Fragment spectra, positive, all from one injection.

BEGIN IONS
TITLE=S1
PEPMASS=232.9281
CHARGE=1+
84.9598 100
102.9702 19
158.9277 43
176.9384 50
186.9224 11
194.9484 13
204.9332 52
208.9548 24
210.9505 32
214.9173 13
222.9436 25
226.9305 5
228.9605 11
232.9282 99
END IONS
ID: Reads as inorganic or metal-containing ion. Confidence 0.80. RT 0.3 min.

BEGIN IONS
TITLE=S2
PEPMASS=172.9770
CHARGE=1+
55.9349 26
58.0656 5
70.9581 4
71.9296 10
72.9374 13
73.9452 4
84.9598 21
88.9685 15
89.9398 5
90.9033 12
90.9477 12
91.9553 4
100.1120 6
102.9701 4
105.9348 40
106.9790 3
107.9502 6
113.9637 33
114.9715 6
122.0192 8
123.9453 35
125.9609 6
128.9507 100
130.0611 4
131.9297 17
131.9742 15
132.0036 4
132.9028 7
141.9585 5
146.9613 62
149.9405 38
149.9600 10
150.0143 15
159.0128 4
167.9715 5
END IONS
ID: Reads as inorganic or metal-containing ion. Confidence 0.80. RT 0.3 min.

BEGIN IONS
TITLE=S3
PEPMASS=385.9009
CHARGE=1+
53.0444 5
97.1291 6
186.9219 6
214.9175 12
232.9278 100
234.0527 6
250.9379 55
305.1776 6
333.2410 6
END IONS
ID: Reads as inorganic or metal-containing ion. Confidence 0.80. RT 0.3 min.

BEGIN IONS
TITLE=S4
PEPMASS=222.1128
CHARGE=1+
58.0656 43 C3H8N+
84.9598 22
90.9767 60
91.0541 17 C7H7+
102.9700 2
119.0491 43 C8H7O+
120.0523 3
133.0645 3 C9H9O+ (C3H7NO2 lost)
135.0440 11 C8H7O2+ (C4H9NO lost)
140.1438 2
145.0643 3 C10H9O+ (C2H7NO2 lost)
163.0387 11 C9H7O3+ (C3H9N lost)
163.0753 14 C10H11O2+ (C2H5NO lost)
166.9462 2
174.9384 12
176.9355 5
178.1224 46 C11H16NO+ (CO2 lost)
179.9817 10
187.0306 2
192.9487 8
192.9638 8
194.9049 3
194.9472 3
197.9913 15
199.9888 3
208.9567 3
209.0343 2
212.9152 3
222.1126 100 C12H16NO3+ (precursor)
END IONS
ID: C12H16NO3+; most likely C12H15NO3 as [M+H]+. No structure assigned. A better scan would help confirm this. Confidence 0.80. RT 0.3 min.

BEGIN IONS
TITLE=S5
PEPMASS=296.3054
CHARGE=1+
58.0656 40 C3H8N+
84.0807 2
140.1433 76 C9H18N+
141.1469 8
183.1856 11 C11H23N2+
232.9283 9
250.9381 4
296.3053 100 C18H38N3+ (precursor)
END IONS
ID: Ion formula probably C18H38N3+. Confidence 0.68. RT 0.3 min.

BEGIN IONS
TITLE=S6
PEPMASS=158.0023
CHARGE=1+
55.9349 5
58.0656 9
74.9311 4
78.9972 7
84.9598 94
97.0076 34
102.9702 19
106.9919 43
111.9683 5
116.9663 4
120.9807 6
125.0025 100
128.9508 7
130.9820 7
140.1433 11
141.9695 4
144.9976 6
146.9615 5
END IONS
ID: Probably not a sample metabolite as such: calcium adduct ion, CaC6H4N3+. Confidence 0.67. RT 0.3 min.

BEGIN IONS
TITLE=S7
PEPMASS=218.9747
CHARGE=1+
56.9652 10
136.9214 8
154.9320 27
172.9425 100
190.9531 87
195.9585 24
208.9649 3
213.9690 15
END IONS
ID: Reads as inorganic or metal-containing ion. Confidence 0.80. RT 0.3 min.

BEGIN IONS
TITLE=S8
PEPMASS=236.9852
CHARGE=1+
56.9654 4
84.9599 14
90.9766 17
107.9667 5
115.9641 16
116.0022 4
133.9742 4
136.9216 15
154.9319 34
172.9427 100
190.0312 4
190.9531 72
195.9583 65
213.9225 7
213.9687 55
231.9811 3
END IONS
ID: Reads as inorganic or metal-containing ion. Confidence 0.80. RT 0.3 min.

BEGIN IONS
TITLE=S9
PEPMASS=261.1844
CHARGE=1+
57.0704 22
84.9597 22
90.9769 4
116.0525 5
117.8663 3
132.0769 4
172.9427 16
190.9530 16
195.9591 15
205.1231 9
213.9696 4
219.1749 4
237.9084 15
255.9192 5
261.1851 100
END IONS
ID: Ion formula probably C17H25O2+. A better scan would help confirm this. RT 0.3 min.

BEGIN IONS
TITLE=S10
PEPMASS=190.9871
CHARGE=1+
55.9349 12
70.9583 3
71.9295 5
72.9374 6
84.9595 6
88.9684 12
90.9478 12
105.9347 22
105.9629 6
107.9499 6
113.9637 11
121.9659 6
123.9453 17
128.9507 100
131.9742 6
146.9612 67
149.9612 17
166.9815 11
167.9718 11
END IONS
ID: Reads as inorganic or metal-containing ion. Confidence 0.80. RT 0.3 min.

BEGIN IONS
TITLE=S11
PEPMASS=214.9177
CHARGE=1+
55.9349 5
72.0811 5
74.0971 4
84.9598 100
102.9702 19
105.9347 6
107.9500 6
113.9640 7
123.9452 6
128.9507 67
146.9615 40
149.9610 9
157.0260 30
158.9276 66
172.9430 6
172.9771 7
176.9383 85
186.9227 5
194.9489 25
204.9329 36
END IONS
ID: Reads as inorganic or metal-containing ion. Confidence 0.80. RT 0.4 min.

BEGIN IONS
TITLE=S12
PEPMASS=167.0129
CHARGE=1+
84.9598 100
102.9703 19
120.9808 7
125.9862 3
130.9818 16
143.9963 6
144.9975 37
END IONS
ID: Reads as inorganic or metal-containing ion. Confidence 0.80. RT 0.4 min.

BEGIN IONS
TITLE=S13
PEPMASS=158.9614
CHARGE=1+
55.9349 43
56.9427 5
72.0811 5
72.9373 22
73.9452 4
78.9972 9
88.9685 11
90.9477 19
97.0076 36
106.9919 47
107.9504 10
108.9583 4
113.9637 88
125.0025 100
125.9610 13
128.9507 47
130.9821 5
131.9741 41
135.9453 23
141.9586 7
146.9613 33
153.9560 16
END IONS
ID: Reads as inorganic or metal-containing ion. Confidence 0.80. RT 0.5 min.

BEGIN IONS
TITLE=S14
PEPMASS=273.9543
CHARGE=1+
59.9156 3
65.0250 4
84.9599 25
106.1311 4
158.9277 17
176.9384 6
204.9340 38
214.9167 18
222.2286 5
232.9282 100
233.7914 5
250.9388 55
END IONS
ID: Reads as inorganic or metal-containing ion. Confidence 0.80. RT 0.5 min.

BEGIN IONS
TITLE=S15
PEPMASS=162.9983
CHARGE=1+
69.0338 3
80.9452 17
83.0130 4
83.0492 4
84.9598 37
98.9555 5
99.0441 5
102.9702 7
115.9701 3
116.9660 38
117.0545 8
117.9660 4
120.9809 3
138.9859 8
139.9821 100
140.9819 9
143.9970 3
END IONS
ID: Reads as inorganic or metal-containing ion. A better scan would help confirm this. Confidence 0.78. RT 0.5 min.

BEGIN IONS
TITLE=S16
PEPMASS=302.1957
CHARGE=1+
53.0242 3
84.9596 5
85.0650 5 C5H9O+
145.0499 17 C6H9O4+ (*CCOC(=O)CCC(=O)O)
162.0757 20 C6H12NO4+
202.1071 73 C9H16NO4+
203.1117 7
227.8358 5
302.1958 100 C15H28NO5+ (precursor)
END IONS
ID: [M+H]+ of C15H27NO5, probably CC1(C)CC(O)CC(C)(C)N1CCOC(=O)CCC(=O)O. Confidence 0.72. RT 0.5 min.
Candidates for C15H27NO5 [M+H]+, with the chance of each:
0.72 CC1(C)CC(O)CC(C)(C)N1CCOC(=O)CCC(=O)O
0.28 not listed

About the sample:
Organism or sample type: Mus musculus
Instrument: Q Exactive
Study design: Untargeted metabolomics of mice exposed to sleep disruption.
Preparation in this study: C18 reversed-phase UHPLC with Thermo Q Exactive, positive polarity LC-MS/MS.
Sample: strain: C57BL/6N; treatment: sleep disruption (group not specified); method: C18 reversed-phase UHPLC, positive mode, Q Exactive
Data set: ONR MouseStudy
MassIVE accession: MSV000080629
